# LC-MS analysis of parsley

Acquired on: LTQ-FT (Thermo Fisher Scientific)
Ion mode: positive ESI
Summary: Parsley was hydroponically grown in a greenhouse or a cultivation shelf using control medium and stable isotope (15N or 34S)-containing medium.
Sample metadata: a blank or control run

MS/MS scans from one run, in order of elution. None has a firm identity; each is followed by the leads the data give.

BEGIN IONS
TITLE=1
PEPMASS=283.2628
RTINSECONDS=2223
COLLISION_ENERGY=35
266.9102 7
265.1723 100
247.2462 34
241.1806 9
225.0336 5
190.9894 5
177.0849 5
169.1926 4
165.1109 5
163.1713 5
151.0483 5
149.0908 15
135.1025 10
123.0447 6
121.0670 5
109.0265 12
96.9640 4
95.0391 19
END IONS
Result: Ion formula probably C18H35O2+. Much of the strong signal is not assigned to this ion.

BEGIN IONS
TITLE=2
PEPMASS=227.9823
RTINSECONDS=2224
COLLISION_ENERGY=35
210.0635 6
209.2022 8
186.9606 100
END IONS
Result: Reads as inorganic or metal-containing ion. This scan alone may not settle the call.

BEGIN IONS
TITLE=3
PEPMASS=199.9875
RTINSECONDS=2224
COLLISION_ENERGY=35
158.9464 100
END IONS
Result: Reads as inorganic or metal-containing ion. This scan alone may not settle the call.

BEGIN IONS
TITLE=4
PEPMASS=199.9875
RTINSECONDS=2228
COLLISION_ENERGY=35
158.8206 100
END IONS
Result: Reads as inorganic or metal-containing ion. This scan alone may not settle the call.

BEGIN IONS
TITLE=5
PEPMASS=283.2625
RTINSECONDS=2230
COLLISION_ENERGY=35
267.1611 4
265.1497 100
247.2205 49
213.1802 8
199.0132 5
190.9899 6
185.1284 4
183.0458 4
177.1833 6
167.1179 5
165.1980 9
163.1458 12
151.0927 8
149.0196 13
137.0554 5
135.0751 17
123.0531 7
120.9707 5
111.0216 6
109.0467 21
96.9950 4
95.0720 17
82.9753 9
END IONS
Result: Ion formula probably C18H35O2+. This scan alone may not settle the call. Much of the strong signal is not assigned to this ion.

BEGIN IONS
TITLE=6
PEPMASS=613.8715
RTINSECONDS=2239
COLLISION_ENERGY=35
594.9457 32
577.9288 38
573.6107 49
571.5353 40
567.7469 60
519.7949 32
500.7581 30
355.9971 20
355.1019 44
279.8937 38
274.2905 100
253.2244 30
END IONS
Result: Reads as inorganic or metal-containing ion.

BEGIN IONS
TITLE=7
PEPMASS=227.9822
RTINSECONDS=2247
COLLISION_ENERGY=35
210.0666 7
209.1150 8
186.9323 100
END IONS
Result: Reads as inorganic or metal-containing ion. This scan alone may not settle the call.

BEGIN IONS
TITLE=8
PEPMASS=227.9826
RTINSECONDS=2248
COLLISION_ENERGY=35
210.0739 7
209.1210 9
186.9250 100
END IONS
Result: Reads as inorganic or metal-containing ion. This scan alone may not settle the call.

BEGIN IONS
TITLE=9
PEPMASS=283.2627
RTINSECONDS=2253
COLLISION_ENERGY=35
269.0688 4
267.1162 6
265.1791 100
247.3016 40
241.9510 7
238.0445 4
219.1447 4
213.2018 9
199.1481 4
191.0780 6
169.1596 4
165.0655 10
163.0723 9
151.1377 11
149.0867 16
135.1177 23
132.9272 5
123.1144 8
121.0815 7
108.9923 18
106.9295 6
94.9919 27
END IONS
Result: Ion formula probably C18H35O2+. Much of the strong signal is not assigned to this ion.

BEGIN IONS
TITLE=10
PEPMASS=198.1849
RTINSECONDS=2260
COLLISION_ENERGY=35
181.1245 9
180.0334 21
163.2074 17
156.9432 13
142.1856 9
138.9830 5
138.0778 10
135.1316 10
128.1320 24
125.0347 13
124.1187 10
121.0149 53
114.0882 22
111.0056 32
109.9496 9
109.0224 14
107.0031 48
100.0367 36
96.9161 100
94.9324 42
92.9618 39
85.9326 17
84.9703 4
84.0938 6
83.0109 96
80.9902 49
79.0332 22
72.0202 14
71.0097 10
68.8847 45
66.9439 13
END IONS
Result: Ion formula probably C12H24NO+. Much of the strong signal is not assigned to this ion. The spectrum may be mixed.

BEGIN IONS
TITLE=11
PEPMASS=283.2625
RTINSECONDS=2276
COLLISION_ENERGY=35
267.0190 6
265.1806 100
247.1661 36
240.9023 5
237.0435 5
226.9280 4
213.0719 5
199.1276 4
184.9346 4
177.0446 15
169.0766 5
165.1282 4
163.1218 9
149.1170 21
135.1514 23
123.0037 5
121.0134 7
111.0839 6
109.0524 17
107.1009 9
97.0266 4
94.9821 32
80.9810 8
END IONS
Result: Ion formula probably C18H35O2+. This scan alone may not settle the call. Much of the strong signal is not assigned to this ion.

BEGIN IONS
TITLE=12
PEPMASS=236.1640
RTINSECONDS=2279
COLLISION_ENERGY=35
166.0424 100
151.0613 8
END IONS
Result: Ion formula probably C14H22NO2+. This scan alone may not settle the call. Much of the strong signal is not assigned to this ion. The spectrum may be mixed.

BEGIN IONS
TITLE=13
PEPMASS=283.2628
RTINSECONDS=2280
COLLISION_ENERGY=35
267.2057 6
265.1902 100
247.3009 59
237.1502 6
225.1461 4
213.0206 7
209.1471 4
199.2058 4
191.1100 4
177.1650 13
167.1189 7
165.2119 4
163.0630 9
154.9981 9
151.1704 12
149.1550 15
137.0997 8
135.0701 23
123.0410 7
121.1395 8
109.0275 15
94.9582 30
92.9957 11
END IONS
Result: Ion formula probably C18H35O2+. This scan alone may not settle the call. Much of the strong signal is not assigned to this ion.

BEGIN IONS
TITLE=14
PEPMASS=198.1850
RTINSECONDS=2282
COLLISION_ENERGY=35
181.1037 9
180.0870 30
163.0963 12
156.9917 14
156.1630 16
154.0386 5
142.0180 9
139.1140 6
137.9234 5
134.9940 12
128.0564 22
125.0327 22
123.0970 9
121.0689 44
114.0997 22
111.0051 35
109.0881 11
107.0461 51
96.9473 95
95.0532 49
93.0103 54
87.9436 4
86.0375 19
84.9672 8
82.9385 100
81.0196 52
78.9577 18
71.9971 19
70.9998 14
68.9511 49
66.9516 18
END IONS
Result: Ion formula probably C12H24NO+. Much of the strong signal is not assigned to this ion.

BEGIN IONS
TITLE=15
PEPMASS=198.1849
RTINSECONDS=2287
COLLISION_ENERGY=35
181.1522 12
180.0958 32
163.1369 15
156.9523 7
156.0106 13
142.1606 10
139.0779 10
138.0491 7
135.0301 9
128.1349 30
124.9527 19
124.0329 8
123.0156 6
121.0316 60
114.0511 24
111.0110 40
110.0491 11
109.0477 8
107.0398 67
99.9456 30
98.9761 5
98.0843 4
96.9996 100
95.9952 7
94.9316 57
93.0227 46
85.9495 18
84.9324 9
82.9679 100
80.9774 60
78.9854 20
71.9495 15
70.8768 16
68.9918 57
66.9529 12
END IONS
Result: Ion formula probably C12H24NO+. Much of the strong signal is not assigned to this ion. The spectrum may be mixed.

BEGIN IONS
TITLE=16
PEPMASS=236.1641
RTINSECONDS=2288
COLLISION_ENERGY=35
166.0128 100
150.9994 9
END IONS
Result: Ion formula probably C14H22NO2+. This scan alone may not settle the call. Much of the strong signal is not assigned to this ion.
